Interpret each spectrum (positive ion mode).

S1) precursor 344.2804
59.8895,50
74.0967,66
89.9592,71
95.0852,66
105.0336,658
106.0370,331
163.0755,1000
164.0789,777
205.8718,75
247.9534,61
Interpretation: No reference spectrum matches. Formula: undetermined. It comes off at 9.3 min.

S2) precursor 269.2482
55.0548,186 = C4H7+
57.0705,264 = C4H9+
67.0547,232 = C5H7+
69.0703,491 = C5H9+
71.0861,181 = C5H11+
79.0545,73 = C6H7+
81.0700,402 = C6H9+
83.0858,501 = C6H11+
85.0649,151 = C5H9O+
85.1014,116 = C6H13+
93.0699,157 = C7H9+
95.0856,499 = C7H11+
97.1014,324 = C7H13+
107.0856,221 = C8H11+
109.1012,399 = C8H13+
111.0806,70 = C7H11O+
111.1172,166 = C8H15+
121.1013,258 = C9H13+
123.1169,240 = C9H15+
135.1082,66
135.1164,350 = C10H15+
137.1323,85 = C10H17+
139.1122,131 = C9H15O+
149.1328,247
151.1485,106 = C11H19+
163.1484,221
167.1438,88 = C11H19O+
177.1632,79
191.1799,67 = C14H23+ loss of C3H10O2
219.2115,217 = C16H27+ loss of CH6O2
228.2329,552
233.2272,88 = C17H29+ loss of 2 H2O
237.2223,229 = C16H29O+ loss of CH4O
251.2003,134
251.2365,72 = C17H31O+ loss of H2O
269.2478,1000 = C17H33O2+ precursor
Interpretation: Composition C17H33O2+; not identified further. It comes off at 9.6 min.

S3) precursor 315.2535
55.0548,171 = C4H7+
57.0704,297 = C4H9+
67.0546,409 = C5H7+
69.0702,463 = C5H9+
71.0859,278 = C5H11+
81.0702,906 = C6H9+
83.0858,495 = C6H11+
85.0649,93 = C5H9O+
85.1009,115 = C6H13+
93.0701,268 = C7H9+
95.0856,958 = C7H11+
97.0649,200 = C6H9O+
97.1012,406 = C7H13+
107.0858,343 = C8H11+
109.1013,524 = C8H13+
111.0805,135 = C7H11O+
111.1171,162 = C8H15+
121.1012,642 = C9H13+
123.1169,301 = C9H15+
125.0966,178 = C8H13O+
135.1171,540 = C10H15+
137.1325,209 = C10H17+
139.1115,110 = C9H15O+
147.1169,216 = C11H15+
149.1325,388 = C11H17+
153.1280,115 = C10H17O+
163.1481,273 = C12H19+
181.1584,108 = C12H21O+
219.2111,605 = C16H27+ loss of C2H8O4
229.1952,114 = C17H25+ loss of CH10O4
237.2214,732 = C16H29O+ loss of C2H6O3
247.2042,151
265.2160,232 = C17H29O2+ loss of CH6O2
269.2486,228 = C17H33O2+ loss of CH2O2
301.2373,116 = C17H33O4+ loss of CH2
315.2536,1000 = C18H35O4+ precursor
Interpretation: Tentatively Octadecanedioic acid, O=C(O)CCCCCCCCCCCCCCCCC(=O)O or a related isomer (C18H34O4, [M+H]+). It comes off at 9.7 min.
Structure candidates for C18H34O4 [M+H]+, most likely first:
  Octadecanedioic acid, O=C(O)CCCCCCCCCCCCCCCCC(=O)O 57%
  not listed 43%

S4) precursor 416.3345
57.0706,55 = C4H9+
74.0967,1000 = C4H12N+
81.0700,111 = C6H9+
83.0857,70 = C6H11+
85.0645,56 = C5H9O+
95.0857,189 = C7H11+
109.1014,94 = C8H13+
149.1327,81 = C11H17+
197.0494,59
279.2319,72 = C18H31O2+
307.2312,73
321.2768,64
Interpretation: Tentative composition C21H47NNaO5+. Another ion of the same compound would help confirm this. It comes off at 10.0 min.

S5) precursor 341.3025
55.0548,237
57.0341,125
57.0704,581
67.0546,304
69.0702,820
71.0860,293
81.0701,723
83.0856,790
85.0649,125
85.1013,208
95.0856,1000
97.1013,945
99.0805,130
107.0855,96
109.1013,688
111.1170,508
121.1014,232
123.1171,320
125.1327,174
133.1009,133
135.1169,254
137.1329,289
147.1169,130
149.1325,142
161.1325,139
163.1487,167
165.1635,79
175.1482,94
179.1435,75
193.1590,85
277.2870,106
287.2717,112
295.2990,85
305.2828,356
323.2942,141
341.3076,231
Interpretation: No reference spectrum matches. Formula: undetermined. Neutral losses: 3 H2O to 287.2717, CH2O2 + H2O to 277.2870. It comes off at 10.2 min.

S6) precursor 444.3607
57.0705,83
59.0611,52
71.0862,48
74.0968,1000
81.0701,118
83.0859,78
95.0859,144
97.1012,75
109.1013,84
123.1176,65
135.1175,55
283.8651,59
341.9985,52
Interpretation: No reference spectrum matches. Formula candidates: C25H51NO3P+ 0.32. It comes off at 10.2 min.

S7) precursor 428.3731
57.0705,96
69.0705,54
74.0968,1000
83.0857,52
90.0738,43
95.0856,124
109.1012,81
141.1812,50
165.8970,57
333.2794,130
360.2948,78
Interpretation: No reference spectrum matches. Formula candidates: C25H50NO4+ 0.63. Assuming C25H50NO4+: main product ions: 333.2794 C22H37O2+, 109.1012 C8H13+, 95.0856 C7H11+, 83.0857 C6H11+, 74.0968 C4H12N+, 69.0705 C5H9+, 57.0705 C4H9+. It comes off at 10.2 min.

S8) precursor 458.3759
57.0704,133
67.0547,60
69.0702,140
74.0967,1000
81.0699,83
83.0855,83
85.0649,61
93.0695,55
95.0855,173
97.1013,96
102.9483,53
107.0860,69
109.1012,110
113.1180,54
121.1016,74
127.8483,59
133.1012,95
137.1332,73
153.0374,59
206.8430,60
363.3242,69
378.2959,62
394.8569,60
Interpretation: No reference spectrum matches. Formula candidates: C26H53NO3P+ 0.10. It comes off at 10.3 min.

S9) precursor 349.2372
57.0704,760 = C4H9+
85.1013,521 = C6H13+
95.0857,48 = C7H11+
109.1014,35
149.0235,1000 = C8H5O3+
Interpretation: Tentatively 2-O-(8-methylnonyl) 1-O-propyl benzene-1,2-dicarboxylate, CCCOC(=O)c1ccccc1C(=O)OCCCCCCCC(C)C or a related isomer (C21H32O4, [M+H]+). Class: Benzene and substituted derivatives. It comes off at 10.3 min.

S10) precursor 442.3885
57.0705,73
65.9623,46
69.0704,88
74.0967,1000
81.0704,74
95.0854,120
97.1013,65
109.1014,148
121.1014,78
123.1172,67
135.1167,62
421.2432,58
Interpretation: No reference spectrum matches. Formula candidates: C26H52NO4+ 0.53. Assuming C26H52NO4+: assigned ions: 135.1167 C10H15+, 123.1172 C9H15+, 121.1014 C9H13+, 109.1014 C8H13+, 97.1013 C7H13+, 95.0854 C7H11+, 81.0704 C6H9+, 74.0967 C4H12N+, 69.0704 C5H9+, 57.0705 C4H9+. It comes off at 10.4 min.

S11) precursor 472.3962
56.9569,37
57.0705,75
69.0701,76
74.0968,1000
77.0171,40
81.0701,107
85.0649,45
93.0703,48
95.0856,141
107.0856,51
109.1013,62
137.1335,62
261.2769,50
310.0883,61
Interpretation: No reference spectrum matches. Formula: undetermined. It comes off at 10.4 min.

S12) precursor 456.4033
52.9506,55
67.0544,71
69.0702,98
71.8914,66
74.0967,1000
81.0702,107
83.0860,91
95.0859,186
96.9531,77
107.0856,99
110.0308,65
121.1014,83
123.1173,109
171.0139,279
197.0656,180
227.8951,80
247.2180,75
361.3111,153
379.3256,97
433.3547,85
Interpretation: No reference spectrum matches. Formula: undetermined. It comes off at 10.5 min.

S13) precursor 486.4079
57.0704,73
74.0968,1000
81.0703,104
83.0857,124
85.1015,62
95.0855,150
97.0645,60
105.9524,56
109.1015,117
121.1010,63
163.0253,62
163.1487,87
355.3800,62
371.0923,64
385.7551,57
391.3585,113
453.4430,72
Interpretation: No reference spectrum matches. Formula candidates: C28H57NO3P+ 0.30. It comes off at 10.5 min.

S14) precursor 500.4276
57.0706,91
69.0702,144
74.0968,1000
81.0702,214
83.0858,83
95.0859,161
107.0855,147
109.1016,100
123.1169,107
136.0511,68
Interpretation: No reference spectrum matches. Formula: undetermined. It comes off at 10.6 min.

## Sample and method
Source: Mus musculus
Acquired on: Q Exactive
Preparation in this study: Microflow LC on a Q Exactive.
Study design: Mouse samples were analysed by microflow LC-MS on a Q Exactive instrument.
Sample: method: microflow LC, Q Exactive
Dataset: 07192021 samples QE data
Keywords: mouse
Repository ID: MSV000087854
